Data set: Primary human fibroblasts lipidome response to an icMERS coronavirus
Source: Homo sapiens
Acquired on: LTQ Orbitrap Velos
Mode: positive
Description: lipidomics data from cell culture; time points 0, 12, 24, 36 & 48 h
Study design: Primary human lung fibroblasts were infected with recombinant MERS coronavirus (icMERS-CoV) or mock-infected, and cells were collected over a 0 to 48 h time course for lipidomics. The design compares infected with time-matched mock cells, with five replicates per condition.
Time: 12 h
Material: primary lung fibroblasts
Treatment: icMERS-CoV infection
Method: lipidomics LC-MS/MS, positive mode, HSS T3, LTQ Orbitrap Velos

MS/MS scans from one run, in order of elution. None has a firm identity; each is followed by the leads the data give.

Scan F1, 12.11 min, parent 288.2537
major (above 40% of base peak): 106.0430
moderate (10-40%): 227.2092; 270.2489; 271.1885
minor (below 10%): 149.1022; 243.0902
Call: Best ion formula, uncertain: C16H34NO3+. A better scan would help confirm this. Some main peaks are unassigned, so the spectrum may be mixed.

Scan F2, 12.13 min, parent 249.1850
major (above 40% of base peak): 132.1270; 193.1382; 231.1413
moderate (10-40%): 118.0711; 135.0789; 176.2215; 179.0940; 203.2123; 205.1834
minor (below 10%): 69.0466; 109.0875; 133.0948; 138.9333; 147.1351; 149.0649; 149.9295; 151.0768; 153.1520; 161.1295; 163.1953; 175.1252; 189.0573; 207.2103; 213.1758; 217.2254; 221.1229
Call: The ion is C16H25O2+. A better scan would help confirm this. Some main peaks are unassigned, so the spectrum may be mixed.

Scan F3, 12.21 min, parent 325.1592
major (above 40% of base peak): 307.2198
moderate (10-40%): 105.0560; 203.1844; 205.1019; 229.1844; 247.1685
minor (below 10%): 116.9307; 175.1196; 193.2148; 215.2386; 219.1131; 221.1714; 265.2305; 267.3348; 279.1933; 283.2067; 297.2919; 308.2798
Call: The ion is C24H21O+. A better scan would help confirm this. Some main peaks are unassigned, so the spectrum may be mixed.

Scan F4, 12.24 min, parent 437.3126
major (above 40% of base peak): 308.1970 [C16H26N3O3+]
moderate (10-40%): 374.2438 [C21H32N3O3+]; 392.2544 [C21H34N3O4+]
minor (below 10%): 207.1127 [C11H15N2O2+]
Call: Best ion formula, uncertain: C23H41N4O4+. (p = 0.54)

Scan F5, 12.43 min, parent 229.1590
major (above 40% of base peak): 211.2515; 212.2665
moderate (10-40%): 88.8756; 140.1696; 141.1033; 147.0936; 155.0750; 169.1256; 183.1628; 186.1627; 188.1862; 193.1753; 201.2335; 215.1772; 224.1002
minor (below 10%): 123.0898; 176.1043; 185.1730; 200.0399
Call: The ion is C16H21O+. A better scan would help confirm this. Some main peaks are unassigned, so the spectrum may be mixed.

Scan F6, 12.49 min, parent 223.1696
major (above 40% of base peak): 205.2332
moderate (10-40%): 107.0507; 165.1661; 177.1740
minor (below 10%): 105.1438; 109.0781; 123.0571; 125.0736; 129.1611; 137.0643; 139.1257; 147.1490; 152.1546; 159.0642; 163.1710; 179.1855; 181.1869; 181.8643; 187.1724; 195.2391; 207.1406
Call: Best ion formula, uncertain: C14H23O2+. A better scan would help confirm this. Some main peaks are unassigned, so the spectrum may be mixed.

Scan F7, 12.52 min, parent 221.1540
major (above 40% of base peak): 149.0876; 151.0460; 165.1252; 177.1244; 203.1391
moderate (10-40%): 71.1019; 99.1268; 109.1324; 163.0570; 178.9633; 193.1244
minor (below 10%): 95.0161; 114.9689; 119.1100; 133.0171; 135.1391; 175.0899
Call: Best ion formula, uncertain: C14H21O2+. A better scan would help confirm this. Some main peaks are unassigned, so the spectrum may be mixed.

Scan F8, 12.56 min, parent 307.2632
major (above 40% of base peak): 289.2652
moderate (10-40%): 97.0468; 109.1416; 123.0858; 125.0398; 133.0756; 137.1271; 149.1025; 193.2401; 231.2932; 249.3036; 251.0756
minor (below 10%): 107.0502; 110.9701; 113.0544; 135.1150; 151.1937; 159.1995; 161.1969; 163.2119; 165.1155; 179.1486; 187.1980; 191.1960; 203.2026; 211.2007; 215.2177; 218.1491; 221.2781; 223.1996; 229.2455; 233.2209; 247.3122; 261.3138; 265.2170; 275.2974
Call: The ion is C20H35O2+. A better scan would help confirm this. Some main peaks are unassigned, so the spectrum may be mixed.

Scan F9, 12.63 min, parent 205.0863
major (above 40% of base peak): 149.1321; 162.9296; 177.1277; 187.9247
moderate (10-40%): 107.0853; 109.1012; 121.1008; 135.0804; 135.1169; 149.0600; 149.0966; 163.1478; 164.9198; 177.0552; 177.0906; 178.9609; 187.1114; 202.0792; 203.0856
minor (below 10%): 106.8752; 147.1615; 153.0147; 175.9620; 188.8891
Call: Best ion formula, uncertain: C12H13O3+. This spectrum alone may not be enough to confirm it.

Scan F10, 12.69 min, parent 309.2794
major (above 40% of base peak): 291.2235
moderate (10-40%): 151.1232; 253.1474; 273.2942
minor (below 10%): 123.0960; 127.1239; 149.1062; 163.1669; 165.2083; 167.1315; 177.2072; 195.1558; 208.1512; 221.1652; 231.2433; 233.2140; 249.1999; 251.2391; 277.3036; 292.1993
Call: Best ion formula, uncertain: C20H37O2+. A better scan would help confirm this. Some main peaks are unassigned, so the spectrum may be mixed.

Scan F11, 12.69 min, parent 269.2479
major (above 40% of base peak): 91.0540 [C7H7+]; 109.1011 [C8H13+]; 119.0856 [C9H11+]; 123.1169 [C9H15+]; 147.0807; 149.0598
moderate (10-40%): 95.0853 [C7H11+]; 97.1010 [C7H13+]; 107.0855 [C8H11+]; 111.1168 [C8H15+]; 121.1012 [C9H13+]; 127.1119 [C8H15O+]; 128.9535; 135.1170 [C10H15+]; 137.1327 [C10H17+]; 149.1327; 151.1482 [C11H19+]; 163.1482; 177.1643; 191.1071; 191.1799 [C14H23+]; 193.1955 [C14H25+]; 229.9238; 233.2277; 239.9188; 251.2001; 254.1270
minor (below 10%): 93.0699 [C7H9+]; 105.0329; 121.0274; 125.0966 [C8H13O+]; 135.0811; 149.0963; 163.0771; 165.1643 [C12H21+]; 223.1104
Call: Likely formula C17H32O2 ([M+H]+, ion C17H33O2+). (p = 0.83)

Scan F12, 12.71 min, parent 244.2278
major (above 40% of base peak): 244.2274 [C14H30NO2+ (precursor)]
moderate (10-40%): 128.9533; 226.2171 [C14H28NO+]; 227.2015 [C14H27O2+]
minor (below 10%): 95.0850 [C7H11+]; 97.9197; 114.1074; 209.1594
Call: Tentatively N-lauroylethanolamine, CCCCCCCCCCCC(=O)NCCO or a related isomer (C14H29NO2, [M+H]+). (p = 0.63).
Structure candidates for C14H29NO2 [M+H]+, most likely first: N-lauroylethanolamine, CCCCCCCCCCCC(=O)NCCO: 28%; N-(3-hydroxypropyl)undecanamide, CCCCCCCCCCC(=O)NCCCO: 3%; not listed: 69%

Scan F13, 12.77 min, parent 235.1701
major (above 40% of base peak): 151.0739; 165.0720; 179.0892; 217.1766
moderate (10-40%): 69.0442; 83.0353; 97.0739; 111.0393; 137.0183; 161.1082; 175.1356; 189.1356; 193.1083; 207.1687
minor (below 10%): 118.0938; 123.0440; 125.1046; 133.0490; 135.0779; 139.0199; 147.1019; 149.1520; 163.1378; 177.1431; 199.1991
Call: The ion is C15H23O2+. A better scan would help confirm this. Some main peaks are unassigned, so the spectrum may be mixed.

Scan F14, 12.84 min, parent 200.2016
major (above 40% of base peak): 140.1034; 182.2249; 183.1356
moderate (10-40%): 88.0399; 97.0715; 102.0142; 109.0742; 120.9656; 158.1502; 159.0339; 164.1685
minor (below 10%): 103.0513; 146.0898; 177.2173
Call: Best ion formula, uncertain: C12H26NO+. A better scan would help confirm this. Some main peaks are unassigned, so the spectrum may be mixed.

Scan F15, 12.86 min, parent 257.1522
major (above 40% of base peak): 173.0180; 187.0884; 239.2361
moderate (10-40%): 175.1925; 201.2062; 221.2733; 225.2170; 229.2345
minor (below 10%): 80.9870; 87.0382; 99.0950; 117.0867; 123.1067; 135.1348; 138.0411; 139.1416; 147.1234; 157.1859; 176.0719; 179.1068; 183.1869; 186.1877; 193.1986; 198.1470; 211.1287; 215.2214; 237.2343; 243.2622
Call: Best ion formula, uncertain: C15H22NaO2+. This ion alone may not settle the call. Some main peaks are unassigned, so the spectrum may be mixed.

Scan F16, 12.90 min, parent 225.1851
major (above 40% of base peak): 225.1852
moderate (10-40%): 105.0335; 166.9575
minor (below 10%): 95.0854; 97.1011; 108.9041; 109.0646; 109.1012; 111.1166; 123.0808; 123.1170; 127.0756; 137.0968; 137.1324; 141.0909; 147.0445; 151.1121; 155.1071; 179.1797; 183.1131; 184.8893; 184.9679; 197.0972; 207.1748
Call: Likely formula C14H24O2 ([M+H]+, ion C14H25O2+).
